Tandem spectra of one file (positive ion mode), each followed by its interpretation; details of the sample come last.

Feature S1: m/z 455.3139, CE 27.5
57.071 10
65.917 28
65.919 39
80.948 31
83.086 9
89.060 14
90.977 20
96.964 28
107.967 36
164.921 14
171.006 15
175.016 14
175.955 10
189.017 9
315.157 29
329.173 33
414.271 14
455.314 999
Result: Best ion formula, uncertain: C27H44NaO4+. A better scan would help confirm this. Retention time: 420 s.

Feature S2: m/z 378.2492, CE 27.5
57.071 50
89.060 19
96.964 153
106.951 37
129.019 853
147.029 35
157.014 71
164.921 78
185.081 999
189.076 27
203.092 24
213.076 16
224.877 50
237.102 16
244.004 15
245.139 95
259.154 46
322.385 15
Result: [M+NH4]+ of C18H32O7, probably Tributyl citrate, CCCCOC(=O)CC(O)(CC(=O)OCCCC)C(=O)OCCCC. (p = 0.72). Retention time: 420 s.
Ranked candidates for C18H32O7 [M+NH4]+: Tributyl citrate, CCCCOC(=O)CC(O)(CC(=O)OCCCC)C(=O)OCCCC 0.72 | tris(2-methylpropyl) 2-hydroxypropane-1,2,3-tricarboxylate, CC(C)COC(=O)CC(O)(CC(=O)OCC(C)C)C(=O)OCC(C)C 0.05 | dibutyl 2-(1-butylperoxyethenyl)-2-hydroxybutanedioate, C=C(OOCCCC)C(O)(CC(=O)OCCCC)C(=O)OCCCC 0.03 | something else 0.20

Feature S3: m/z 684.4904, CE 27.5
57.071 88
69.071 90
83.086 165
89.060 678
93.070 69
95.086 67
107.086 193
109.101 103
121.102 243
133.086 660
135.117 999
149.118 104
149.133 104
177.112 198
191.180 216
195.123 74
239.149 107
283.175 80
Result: Likely formula C34H66O12 ([M+NH4]+, ion C34H70NO12+). (p = 0.70). Retention time: 421 s.
Ranked candidates for C34H66O12 [M+NH4]+: CC(C)CC(C)(C#CC(C)(CC(C)C)OCCOCCOCCOCCOCCO)OCCOCCOCCOCCOCCO 0.35 | something else 0.65

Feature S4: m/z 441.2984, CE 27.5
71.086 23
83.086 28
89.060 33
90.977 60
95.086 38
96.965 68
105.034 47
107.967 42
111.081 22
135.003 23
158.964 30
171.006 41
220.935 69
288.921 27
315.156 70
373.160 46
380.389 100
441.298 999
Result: Best ion formula, uncertain: C26H42NaO4+. A better scan would help confirm this. Retention time: 421 s.

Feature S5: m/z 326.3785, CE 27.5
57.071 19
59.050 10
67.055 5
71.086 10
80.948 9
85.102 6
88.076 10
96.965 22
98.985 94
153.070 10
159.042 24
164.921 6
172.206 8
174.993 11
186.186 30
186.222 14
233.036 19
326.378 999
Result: Best ion formula, uncertain: C22H48N+. Retention time: 421 s.

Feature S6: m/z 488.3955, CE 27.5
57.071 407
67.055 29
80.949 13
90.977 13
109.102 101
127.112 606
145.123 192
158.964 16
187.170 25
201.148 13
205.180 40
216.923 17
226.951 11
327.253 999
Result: Main product ions: 327.253 C19H35O4+, 205.180 C11H25O3+, 145.123 C8H17O2+, 127.112 C8H15O+, 109.102 C8H13+, 57.071 C4H9+. Best ion formula, uncertain: C27H54NO6+. Retention time: 422 s.

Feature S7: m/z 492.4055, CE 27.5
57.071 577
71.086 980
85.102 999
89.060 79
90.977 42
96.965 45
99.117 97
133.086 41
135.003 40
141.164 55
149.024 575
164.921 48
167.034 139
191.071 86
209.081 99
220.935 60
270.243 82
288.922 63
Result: Main product ions: 149.024 C8H5O3+, 85.102 C6H13+, 71.086 C5H11+, 57.071 C4H9+. Likely formula C30H50O4 ([M+NH4]+, ion C30H54NO4+). (p = 0.72). Retention time: 423 s.

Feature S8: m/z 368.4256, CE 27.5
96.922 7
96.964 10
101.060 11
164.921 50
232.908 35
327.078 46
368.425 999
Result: Best ion formula, uncertain: C25H54N+. Retention time: 423 s.

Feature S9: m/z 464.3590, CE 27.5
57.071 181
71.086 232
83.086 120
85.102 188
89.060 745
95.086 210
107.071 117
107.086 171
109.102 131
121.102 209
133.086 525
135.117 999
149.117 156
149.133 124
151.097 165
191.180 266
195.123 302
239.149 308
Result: Best ion formula, uncertain: C24H50NO7+. This spectrum alone may not be enough to confirm it. (p = 0.81). Retention time: 423 s.
Ranked candidates for C24H46O7 [M+NH4]+: Tetraethylene glycol di(2-ethylhexanoate), CCCCC(CC)C(=O)OCCOCCOCCOCCOC(=O)C(CC)CCCC 0.48 | 2-[2-[2-(2-octanoyloxyethoxy)ethoxy]ethoxy]ethyl octanoate, CCCCCCCC(=O)OCCOCCOCCOCCOC(=O)CCCCCCC 0.03 | something else 0.49

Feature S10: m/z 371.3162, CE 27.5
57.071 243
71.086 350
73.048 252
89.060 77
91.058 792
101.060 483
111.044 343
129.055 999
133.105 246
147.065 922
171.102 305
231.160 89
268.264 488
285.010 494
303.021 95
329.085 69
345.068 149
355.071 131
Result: Tentatively Di(2-ethylhexyl) adipate, CCCCC(CC)COC(=O)CCCCC(=O)OCC(CC)CCCC (C22H42O4, [M+H]+). Likely class: Fatty Acyls. (p = 0.67) The spectrum may be mixed. Retention time: 423 s.
Ranked candidates for C22H42O4 [M+H]+: Di(2-ethylhexyl) adipate, CCCCC(CC)COC(=O)CCCCC(=O)OCC(CC)CCCC 0.67 | Dioctyl adipate, CCCCCCCCOC(=O)CCCCC(=O)OCCCCCCCC 0.08 | something else 0.25

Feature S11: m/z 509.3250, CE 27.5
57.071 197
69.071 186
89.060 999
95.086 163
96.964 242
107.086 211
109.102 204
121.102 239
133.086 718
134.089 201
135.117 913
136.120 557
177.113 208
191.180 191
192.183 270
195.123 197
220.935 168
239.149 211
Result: Best ion formula, uncertain: C27H50KO6+. Retention time: 424 s.

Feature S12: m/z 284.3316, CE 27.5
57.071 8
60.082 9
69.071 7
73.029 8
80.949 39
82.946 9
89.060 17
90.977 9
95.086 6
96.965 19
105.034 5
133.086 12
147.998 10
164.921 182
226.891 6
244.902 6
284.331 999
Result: Best ion formula, uncertain: C19H42N+. This spectrum alone may not be enough to confirm it. Retention time: 424 s.

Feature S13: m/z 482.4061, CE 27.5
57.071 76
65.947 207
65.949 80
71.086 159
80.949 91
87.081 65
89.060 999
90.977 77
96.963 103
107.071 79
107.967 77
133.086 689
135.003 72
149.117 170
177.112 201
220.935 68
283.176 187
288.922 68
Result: Peaks explained: 283.176 C12H27O7+, 149.117 C7H17O3+. Likely formula C25H52O7 ([M+NH4]+, ion C25H56NO7+). Likely class: Organooxygen compounds. (p = 0.85). Retention time: 425 s.
Ranked candidates for C25H52O7 [M+NH4]+: CCCCCCCCCCCCCOCCOCCOCCOCCOCCOCCO 0.14 | CCCCCCCCCCCC(C)OCCOCCOCCOCCOCCOCCO (in silico) 0.08 | something else 0.78

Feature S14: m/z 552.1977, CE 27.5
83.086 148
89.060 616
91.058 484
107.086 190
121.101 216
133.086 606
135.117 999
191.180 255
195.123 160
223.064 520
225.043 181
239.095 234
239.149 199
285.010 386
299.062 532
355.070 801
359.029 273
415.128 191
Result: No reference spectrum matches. No confident formula. Fragments with one fitting formula: 133.086 C6H13O3+, 107.086 C8H11+, 89.060 C4H9O2+, 83.086 C6H11+. Often a marker: 133.086 (polyethylene glycol unit), 89.060 (polyethylene glycol unit); isomers are possible. Retention time: 425 s.

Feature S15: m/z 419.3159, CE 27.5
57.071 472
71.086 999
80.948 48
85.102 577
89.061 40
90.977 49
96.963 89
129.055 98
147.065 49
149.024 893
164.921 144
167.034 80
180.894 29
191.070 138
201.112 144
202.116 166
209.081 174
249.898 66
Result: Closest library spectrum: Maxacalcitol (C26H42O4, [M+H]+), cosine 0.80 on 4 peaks; too weak to name it. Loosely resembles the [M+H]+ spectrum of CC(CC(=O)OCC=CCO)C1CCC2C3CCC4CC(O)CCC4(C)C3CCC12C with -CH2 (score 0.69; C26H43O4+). Formula candidates: C26H43O4+, score 0.84. The first would be C26H42O4 as [M+H]+. Fragments with one fitting formula: 149.024 C8H5O3+, 129.055 C6H9O3+, 85.102 C6H13+, 71.086 C5H11+. Often a marker: 149.024 (phthalate); isomers are possible. Retention time: 426 s.

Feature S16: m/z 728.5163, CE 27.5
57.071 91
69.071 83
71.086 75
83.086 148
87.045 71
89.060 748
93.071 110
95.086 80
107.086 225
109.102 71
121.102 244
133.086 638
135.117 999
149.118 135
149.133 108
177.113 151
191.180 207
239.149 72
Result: Best ion formula, uncertain: C36H74NO13+. This spectrum alone may not be enough to confirm it. (p = 0.81). Retention time: 426 s.
Ranked candidates for C36H70O13 [M+NH4]+: CCCCCCCCCC(=O)OCCOCCOCCOCCOCCOCCOCCOCCOCCOCCOC(=O)CCCCC 0.12 | CCCCC(CC)C(=O)OCCOCCOCCOCCOCCOCCOCCOCCOCCOCCOC(=O)C(CC)CCCC 0.08 | CCCCCCCC(=O)OCCOCCOCCOCCOCCOCCOCCOCCOCCOCCOC(=O)C(CC)CCCC 0.04 | something else 0.76

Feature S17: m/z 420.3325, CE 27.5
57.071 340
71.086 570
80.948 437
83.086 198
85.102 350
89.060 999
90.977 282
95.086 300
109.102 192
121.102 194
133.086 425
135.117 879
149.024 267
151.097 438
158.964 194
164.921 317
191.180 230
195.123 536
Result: Assigned ions: 195.123 C8H19O5+, 151.097 C6H15O4+, 95.086 C7H11+, 85.102 C6H13+, 71.086 C5H11+, 57.071 C4H9+. Best ion formula, uncertain: C22H46NO6+. (p = 0.62) The spectrum may be mixed. Retention time: 427 s.

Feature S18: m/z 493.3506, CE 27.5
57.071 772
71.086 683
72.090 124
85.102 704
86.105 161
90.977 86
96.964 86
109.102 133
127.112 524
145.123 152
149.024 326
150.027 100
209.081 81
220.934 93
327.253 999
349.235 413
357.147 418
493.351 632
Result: Main product ions: 349.235 C19H34NaO4+, 149.024 C8H5O3+, 127.112 C8H15O+, 85.102 C6H13+, 71.086 C5H11+, 57.071 C4H9+. Likely formula C27H50O6 ([M+Na]+, ion C27H50NaO6+). (p = 0.95) The spectrum may be mixed. Retention time: 429 s.

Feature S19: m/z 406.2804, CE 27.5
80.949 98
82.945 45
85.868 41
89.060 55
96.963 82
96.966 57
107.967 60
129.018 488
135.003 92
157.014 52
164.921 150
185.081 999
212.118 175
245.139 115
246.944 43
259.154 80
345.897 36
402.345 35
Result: Likely formula C20H36O7 ([M+NH4]+, ion C20H40NO7+). A better scan would help confirm this. (p = 0.89). Retention time: 429 s.
Ranked candidates for C20H36O7 [M+NH4]+: CCCCCCOC(=O)C(O)(CC(=O)OCCCC)CC(=O)OCCCC 0.16 | CCCCCCOC(=O)CC(O)(CC(=O)OCCCC)C(=O)OCCCC (in silico) 0.09 | something else 0.75

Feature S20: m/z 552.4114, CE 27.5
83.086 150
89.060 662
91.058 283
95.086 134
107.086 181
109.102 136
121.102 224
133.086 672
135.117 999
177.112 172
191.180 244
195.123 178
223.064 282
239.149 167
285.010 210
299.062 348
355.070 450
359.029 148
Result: Best ion formula, uncertain: C28H58NO9+. This spectrum alone may not be enough to confirm it. (p = 0.80) The spectrum may be mixed. Retention time: 429 s.
Ranked candidates for C28H54O9 [M+NH4]+: CCCCCCCCCCCCCOCCOCCOCCOCCOCCOC(=O)CCC(=O)OC (in silico) 0.10 | something else 0.90

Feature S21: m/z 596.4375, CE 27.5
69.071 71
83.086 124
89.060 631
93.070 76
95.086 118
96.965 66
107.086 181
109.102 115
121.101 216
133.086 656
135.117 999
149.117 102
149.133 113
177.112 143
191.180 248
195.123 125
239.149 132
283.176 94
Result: Fragments: 133.086 C6H13O3+, 89.060 C4H9O2+. Best ion formula, uncertain: C30H62NO10+. (p = 0.52). Retention time: 429 s.

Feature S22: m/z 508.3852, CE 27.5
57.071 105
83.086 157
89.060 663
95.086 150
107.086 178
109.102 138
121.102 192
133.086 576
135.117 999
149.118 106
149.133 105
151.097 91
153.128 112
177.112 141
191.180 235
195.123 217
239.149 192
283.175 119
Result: Likely formula C26H50O8 ([M+NH4]+, ion C26H54NO8+). (p = 0.78). Retention time: 429 s.

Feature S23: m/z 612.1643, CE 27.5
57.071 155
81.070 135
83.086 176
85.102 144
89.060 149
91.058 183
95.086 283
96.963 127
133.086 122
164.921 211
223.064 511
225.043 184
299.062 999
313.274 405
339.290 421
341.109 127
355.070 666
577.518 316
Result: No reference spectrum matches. No confident formula. Fragments with one fitting formula: 95.086 C7H11+, 89.060 C4H9O2+, 85.102 C6H13+, 83.086 C6H11+, 57.071 C4H9+. Retention time: 430 s.

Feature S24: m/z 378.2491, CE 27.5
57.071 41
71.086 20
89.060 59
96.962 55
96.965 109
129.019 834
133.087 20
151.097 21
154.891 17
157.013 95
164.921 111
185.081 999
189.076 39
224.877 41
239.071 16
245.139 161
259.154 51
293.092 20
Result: [M+NH4]+ of C18H32O7, probably Tributyl citrate, CCCCOC(=O)CC(O)(CC(=O)OCCCC)C(=O)OCCCC. (p = 0.73). Retention time: 431 s.
Ranked candidates for C18H32O7 [M+NH4]+: Tributyl citrate, CCCCOC(=O)CC(O)(CC(=O)OCCCC)C(=O)OCCCC 0.73 | tris(2-methylpropyl) 2-hydroxypropane-1,2,3-tricarboxylate, CC(C)COC(=O)CC(O)(CC(=O)OCC(C)C)C(=O)OCC(C)C 0.05 | dibutyl 2-(1-butylperoxyethenyl)-2-hydroxybutanedioate, C=C(OOCCCC)C(O)(CC(=O)OCCCC)C(=O)OCCCC 0.03 | something else 0.19

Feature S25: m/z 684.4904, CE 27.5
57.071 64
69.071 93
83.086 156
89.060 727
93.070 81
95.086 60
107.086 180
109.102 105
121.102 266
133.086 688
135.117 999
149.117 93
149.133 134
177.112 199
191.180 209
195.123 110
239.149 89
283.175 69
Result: Likely formula C34H66O12 ([M+NH4]+, ion C34H70NO12+). (p = 0.70). Retention time: 431 s.
Ranked candidates for C34H66O12 [M+NH4]+: CC(C)CC(C)(C#CC(C)(CC(C)C)OCCOCCOCCOCCOCCO)OCCOCCOCCOCCOCCO 0.35 | something else 0.65

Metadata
Organism: Homo sapiens
Mass spectrometer: Thermo Q Exactive Orbitrap
Study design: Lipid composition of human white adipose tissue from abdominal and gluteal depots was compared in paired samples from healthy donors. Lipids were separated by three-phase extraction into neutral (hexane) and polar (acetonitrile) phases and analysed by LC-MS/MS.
Clinical group: healthy
Material: adipose tissue
Extract: hexane phase (neutral lipids)
This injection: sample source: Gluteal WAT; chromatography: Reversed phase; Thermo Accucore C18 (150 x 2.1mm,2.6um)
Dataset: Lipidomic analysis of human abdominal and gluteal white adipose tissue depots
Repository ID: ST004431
